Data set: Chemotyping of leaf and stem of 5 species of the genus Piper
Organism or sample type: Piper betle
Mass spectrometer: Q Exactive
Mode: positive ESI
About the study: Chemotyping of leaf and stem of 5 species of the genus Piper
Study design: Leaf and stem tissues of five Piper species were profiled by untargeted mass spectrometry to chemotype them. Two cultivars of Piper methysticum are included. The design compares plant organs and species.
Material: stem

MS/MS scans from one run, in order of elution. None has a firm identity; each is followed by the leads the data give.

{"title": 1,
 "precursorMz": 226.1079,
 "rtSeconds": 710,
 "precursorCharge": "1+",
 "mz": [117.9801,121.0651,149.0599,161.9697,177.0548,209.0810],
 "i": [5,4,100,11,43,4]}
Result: C11H16NO4+; most likely C11H12O4 as [M+NH4]+. No structure assigned. Estimated probability 0.71.
Peak assignments: 209.0810 C11H13O4+ (loss of NH3); 177.0548 C10H9O3+ (loss of CH7NO); 149.0599 C9H9O2+ (loss of C2H7NO2); 121.0651 C8H9O+

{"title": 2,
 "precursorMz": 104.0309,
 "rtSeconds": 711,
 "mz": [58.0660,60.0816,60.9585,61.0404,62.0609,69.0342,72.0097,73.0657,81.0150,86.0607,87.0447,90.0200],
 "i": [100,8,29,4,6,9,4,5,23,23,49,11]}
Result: No formula scored well. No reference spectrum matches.

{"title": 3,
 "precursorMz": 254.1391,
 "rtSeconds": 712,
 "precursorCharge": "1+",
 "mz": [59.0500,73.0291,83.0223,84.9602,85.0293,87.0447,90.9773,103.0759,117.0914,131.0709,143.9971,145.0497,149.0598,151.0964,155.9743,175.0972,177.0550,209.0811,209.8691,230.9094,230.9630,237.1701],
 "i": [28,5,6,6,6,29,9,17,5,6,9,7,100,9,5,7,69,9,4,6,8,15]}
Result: Ion formula probably C13H20NO4+. Estimated probability 0.70.
Peak assignments: 209.0811 C11H13O4+ (loss of C2H7N); 177.0550 C10H9O3+ (loss of C3H11NO); 175.0972 C8H15O4+ (loss of C5H5N); 151.0964 C6H15O4+; 149.0598 C9H9O2+; 145.0497 C6H9O4+; 131.0709 C6H11O3+; 117.0914 C6H13O2+; 103.0759 C5H11O2+; 87.0447 C4H7O2+; 85.0293 C4H5O2+; 73.0291 C3H5O2+; 59.0500 C3H7O+

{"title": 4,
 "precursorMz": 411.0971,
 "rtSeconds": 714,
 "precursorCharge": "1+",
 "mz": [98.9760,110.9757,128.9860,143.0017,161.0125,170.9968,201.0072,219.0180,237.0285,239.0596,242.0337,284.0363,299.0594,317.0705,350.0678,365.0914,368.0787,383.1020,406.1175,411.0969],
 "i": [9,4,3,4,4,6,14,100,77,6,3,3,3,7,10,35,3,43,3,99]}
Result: Likely metal adduct ion. Estimated probability 0.60.

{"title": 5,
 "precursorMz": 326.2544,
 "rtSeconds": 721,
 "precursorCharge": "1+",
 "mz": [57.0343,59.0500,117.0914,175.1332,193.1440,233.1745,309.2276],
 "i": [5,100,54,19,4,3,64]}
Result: [M+NH4]+ of C15H32O6, probably PPG (5), CC(O)COC(C)COC(C)COC(C)COC(C)CO. Estimated probability 0.70.
Peak assignments: 309.2276 C15H33O6+ (loss of NH3); 193.1440 C9H21O4+; 175.1332 C9H19O3+; 117.0914 C6H13O2+; 59.0500 C3H7O+; 57.0343 C3H5O+
Structure candidates for C15H32O6 [M+NH4]+, most likely first: PPG (5), CC(O)COC(C)COC(C)COC(C)COC(C)CO (70%); OCCCOCCCOCCCOCCCOCCCO (9%); CC(O)COCC(C)OC(C)COCC(C)OC(C)CO (3%); other (18%)

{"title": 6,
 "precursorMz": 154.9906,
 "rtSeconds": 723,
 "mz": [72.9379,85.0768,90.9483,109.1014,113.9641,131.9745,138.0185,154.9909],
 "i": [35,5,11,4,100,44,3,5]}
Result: Likely inorganic or metal-containing ion. Estimated probability 0.80.

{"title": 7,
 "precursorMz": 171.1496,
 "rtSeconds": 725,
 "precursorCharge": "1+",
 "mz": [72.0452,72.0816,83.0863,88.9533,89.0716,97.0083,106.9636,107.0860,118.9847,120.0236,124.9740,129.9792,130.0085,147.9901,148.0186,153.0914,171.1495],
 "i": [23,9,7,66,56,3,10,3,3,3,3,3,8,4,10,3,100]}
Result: Ion formula C9H19N2O+; adduct and structure open. Estimated probability 0.95.
Peak assignments: 171.1495 C9H19N2O+ precursor; 107.0860 C8H11+ (loss of CH8N2O); 89.0716 C3H9N2O+ (loss of C6H10); 83.0863 C6H11+ (loss of C3H8N2O); 72.0816 C4H10N+ (loss of C5H9NO); 72.0452 C3H6NO+ (loss of C6H13N)

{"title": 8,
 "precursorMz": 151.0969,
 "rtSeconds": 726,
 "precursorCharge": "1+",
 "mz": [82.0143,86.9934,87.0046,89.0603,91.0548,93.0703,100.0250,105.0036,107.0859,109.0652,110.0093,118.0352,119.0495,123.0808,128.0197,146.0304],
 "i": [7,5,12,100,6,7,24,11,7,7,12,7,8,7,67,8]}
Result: [M+H]+ of C6H14O4, probably Triethylene glycol, OCCOCCOCCO.

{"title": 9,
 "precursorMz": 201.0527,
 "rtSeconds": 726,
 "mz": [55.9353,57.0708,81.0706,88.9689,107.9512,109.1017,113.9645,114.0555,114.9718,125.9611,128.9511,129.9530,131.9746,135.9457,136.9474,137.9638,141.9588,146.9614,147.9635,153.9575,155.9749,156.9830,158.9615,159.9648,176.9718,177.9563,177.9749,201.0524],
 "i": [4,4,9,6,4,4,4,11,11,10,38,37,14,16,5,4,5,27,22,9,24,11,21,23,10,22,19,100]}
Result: Ion formula C10H10NaO3+; adduct and structure open. Another ion of the same compound would help confirm this. Some main peaks are unassigned, so the spectrum may be mixed.

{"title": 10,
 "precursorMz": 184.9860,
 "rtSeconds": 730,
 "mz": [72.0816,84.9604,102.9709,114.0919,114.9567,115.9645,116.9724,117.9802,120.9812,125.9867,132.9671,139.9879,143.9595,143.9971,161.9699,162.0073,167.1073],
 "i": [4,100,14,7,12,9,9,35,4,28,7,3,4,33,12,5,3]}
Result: Likely inorganic or metal-containing ion. Estimated probability 0.80.

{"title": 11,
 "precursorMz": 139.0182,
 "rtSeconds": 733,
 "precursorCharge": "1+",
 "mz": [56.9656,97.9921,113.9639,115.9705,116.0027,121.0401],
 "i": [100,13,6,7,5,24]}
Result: Probably not a sample metabolite as such: calcium adduct ion, CaC4H7N2O+. Estimated probability 0.92.

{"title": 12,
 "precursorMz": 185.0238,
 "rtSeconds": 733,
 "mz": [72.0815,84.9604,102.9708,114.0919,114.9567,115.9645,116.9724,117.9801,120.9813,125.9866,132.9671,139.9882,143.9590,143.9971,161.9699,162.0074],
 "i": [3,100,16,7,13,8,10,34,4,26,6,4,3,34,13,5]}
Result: Likely inorganic or metal-containing ion. Estimated probability 0.80.

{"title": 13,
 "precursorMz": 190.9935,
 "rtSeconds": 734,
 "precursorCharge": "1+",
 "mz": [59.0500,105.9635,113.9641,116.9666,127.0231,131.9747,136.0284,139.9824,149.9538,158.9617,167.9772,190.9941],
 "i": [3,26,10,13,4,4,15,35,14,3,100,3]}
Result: Likely inorganic or metal-containing ion. Estimated probability 0.80.

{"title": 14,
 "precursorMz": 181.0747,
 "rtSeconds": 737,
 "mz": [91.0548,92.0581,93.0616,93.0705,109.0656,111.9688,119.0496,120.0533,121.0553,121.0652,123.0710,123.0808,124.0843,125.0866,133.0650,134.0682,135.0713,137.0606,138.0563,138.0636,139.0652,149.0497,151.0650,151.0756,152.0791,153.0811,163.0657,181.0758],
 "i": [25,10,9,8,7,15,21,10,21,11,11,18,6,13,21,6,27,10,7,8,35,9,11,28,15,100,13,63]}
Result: Losses from the precursor: CH2O to 151.0650. Fragments with one fitting formula: 151.0756 C9H11O2+, 123.0808 C8H11O+, 121.0652 C8H9O+, 91.0548 C7H7+. Possible markers: 91.0548 (benzyl or tropylium). No formula scored well. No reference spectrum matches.

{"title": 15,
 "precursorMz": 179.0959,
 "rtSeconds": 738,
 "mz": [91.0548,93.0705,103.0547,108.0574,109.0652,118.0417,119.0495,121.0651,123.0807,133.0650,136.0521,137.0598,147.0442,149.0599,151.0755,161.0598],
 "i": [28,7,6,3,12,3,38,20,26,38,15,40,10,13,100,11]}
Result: Fragments with one fitting formula: 123.0807 C8H11O+, 121.0651 C8H9O+, 109.0652 C7H9O+, 103.0547 C8H7+. No formula scored well. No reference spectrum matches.
